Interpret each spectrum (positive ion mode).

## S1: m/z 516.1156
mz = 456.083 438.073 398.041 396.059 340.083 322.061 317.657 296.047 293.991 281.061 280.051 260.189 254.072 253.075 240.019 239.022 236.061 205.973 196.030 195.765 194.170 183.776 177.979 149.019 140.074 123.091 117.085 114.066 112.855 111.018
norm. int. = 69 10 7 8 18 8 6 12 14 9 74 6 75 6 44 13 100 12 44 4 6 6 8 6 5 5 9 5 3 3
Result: Neutral losses: C6H8O6 to 340.083. By mass alone: 114.066 C4H8N3O+. Energy setting: 25.

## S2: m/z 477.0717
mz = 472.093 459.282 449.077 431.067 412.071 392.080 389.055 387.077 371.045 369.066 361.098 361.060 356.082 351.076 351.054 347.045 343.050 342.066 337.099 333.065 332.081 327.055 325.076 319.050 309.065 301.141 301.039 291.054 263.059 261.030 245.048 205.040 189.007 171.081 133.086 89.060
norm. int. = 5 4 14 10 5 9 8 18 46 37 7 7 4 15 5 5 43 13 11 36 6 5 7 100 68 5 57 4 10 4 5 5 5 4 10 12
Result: Tentative formulas, best first: C24H19ClNaO7+ (score 0.15, explains 94%). Neutral losses: CO to 449.077, C6H8O6 to 301.039. By mass alone: 133.086 C6H13O3+, 89.060 C4H9O2+. Energy setting: 25.

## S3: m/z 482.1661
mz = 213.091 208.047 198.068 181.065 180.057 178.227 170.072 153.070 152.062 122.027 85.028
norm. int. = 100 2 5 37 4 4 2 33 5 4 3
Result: Tentative formulas, best first: C22H28NO11+ (score 0.78, explains 68%). Under C22H28NO11+: peaks explained: 213.091 C14H13O2+, 181.065 C13H9O+, 153.070 C12H9+. Energy setting: 60.

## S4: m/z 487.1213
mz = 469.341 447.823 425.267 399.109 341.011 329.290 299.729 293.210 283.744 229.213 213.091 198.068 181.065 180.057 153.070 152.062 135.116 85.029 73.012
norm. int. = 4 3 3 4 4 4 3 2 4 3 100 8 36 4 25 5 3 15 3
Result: Tentative formulas, best first: C22H24NaO11+ (score 0.35, explains 61%); C17H28O14P+ (score 0.34, explains 61%); C28H23O6S+ (score 0.20, explains 61%). By mass alone: 85.029 C4H5O2+. Energy setting: 60.

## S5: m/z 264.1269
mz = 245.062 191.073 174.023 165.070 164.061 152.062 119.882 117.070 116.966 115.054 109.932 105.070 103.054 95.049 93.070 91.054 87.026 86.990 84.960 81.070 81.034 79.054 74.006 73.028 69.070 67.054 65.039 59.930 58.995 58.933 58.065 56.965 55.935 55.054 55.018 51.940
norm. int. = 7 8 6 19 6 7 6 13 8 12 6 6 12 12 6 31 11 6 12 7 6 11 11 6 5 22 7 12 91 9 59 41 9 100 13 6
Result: Tentative formulas, best first: C11H22NO4S+ (score 0.68, explains 71%). By mass alone: 117.070 C9H9+, 115.054 C9H7+, 103.054 C8H7+, 91.054 C7H7+, 67.054 C5H7+, 58.065 C3H8N+, 55.054 C4H7+, 55.018 C3H3O+. Commonly read as 91.054 (benzyl or tropylium), though other structures fit. Energy setting: 80.

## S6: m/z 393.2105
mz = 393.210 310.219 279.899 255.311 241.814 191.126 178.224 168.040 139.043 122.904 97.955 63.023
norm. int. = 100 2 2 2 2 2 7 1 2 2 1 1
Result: Composition C16H34NaO9+; not identified further. Another ion of the same compound would help confirm this. Energy setting: 10.

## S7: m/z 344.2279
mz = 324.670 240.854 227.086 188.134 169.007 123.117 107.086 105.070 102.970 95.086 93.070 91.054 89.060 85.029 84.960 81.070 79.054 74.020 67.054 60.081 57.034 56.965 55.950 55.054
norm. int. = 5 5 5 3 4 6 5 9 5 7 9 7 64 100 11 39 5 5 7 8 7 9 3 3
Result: Main product ions: 89.060 C4H9O2+, 85.029 C4H5O2+. Tentatively heptaethylene glycol, OCCOCCOCCOCCOCCOCCOCCO (C14H30O8, [M+NH4]+). Likely class: Organooxygen compounds. Confidence 0.61. Energy setting: 60.
Ranked candidates for C14H30O8 [M+NH4]+: heptaethylene glycol, OCCOCCOCCOCCOCCOCCOCCO: 61%; none of these: 39%

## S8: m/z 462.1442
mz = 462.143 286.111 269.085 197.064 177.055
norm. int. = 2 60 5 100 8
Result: Likely formula C19H27NO10S ([M+H]+, ion C19H28NO10S+). Confidence 0.71. Energy setting: 25.

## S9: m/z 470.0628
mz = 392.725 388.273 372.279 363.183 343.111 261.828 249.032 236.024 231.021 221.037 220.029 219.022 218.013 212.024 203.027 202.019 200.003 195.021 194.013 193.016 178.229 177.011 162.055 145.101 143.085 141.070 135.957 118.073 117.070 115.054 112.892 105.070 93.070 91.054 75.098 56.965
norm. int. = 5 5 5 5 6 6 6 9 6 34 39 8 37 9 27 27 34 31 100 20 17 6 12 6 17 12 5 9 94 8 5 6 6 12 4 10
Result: By mass alone: 143.085 C11H11+, 141.070 C11H9+, 117.070 C9H9+, 115.054 C9H7+, 105.070 C8H9+, 93.070 C7H9+, 91.054 C7H7+. Energy setting: 80.

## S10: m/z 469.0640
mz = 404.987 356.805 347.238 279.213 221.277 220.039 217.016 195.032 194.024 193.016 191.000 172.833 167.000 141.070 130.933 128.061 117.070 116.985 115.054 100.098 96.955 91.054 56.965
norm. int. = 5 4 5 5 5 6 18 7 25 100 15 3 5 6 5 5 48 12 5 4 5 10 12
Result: By mass alone: 141.070 C11H9+, 117.070 C9H9+, 115.054 C9H7+, 91.054 C7H7+. Energy setting: 80.

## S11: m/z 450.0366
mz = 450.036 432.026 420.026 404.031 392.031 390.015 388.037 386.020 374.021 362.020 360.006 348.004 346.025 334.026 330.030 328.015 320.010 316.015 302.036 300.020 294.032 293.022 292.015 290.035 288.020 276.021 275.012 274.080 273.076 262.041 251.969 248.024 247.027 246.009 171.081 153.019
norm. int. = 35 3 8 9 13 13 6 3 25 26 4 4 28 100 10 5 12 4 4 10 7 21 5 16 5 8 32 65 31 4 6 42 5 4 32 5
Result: Neutral losses: C2H4O2 to 390.015. Energy setting: 25.

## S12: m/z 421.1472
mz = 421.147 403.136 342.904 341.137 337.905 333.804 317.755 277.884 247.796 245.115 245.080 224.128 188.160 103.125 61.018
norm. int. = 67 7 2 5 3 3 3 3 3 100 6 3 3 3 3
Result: Main product ions: 245.115 C13H18NaO3+, 245.080 C12H14NaO4+. Likely formula C19H26O9 ([M+Na]+, ion C19H26NaO9+). Confidence 0.73. Energy setting: 25.

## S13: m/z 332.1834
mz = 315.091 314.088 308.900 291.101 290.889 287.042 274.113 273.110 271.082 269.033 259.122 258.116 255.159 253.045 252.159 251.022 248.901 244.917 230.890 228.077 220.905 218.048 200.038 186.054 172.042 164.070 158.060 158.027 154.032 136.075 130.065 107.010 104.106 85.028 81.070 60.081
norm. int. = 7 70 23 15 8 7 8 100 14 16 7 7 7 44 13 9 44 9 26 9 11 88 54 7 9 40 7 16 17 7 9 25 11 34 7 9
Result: Ion formula probably C17H27NNaO4+. Another ion of the same compound would help confirm this. Energy setting: 25.

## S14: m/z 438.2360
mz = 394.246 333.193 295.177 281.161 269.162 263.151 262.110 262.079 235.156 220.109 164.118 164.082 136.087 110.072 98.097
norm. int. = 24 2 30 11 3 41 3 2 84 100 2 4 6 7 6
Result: Ion formula probably C20H32N5O6+. Confidence 0.55. Energy setting: 25.

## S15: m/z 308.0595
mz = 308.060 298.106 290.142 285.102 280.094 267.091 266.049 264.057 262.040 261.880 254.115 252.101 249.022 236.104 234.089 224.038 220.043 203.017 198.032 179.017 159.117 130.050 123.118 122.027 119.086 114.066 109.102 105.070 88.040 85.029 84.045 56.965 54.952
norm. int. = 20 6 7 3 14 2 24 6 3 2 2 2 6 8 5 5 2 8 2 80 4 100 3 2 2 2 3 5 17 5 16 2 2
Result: Tentative formulas, best first: C14H14NO5S+ (score 0.63, explains 71%). Top candidate: [M+H]+ of C14H13NO5S. Under C14H14NO5S+: fragments: 266.049 C12H12NO4S+, 179.017 C9H7O2S+, 130.050 C5H8NO3+. Neutral losses: C2H2O to 266.049, C5H7NO3 to 179.017. Energy setting: 25.

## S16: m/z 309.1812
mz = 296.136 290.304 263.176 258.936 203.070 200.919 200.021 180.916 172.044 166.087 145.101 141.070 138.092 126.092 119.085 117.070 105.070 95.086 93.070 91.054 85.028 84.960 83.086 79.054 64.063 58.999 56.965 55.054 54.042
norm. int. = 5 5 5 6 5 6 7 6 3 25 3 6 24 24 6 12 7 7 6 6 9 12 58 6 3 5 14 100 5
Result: Tentative formulas, best first: C16H25N2O4+ (score 0.88, explains 77%). Top candidate: [M+H]+ of C16H24N2O4. Under C16H25N2O4+: assigned ions: 166.087 C9H12NO2+, 138.092 C8H12NO+, 126.092 C7H12NO+, 117.070 C9H9+, 83.086 C6H11+, 55.054 C4H7+. Energy setting: 50.

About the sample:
Organism listed for the study: Homo sapiens
Data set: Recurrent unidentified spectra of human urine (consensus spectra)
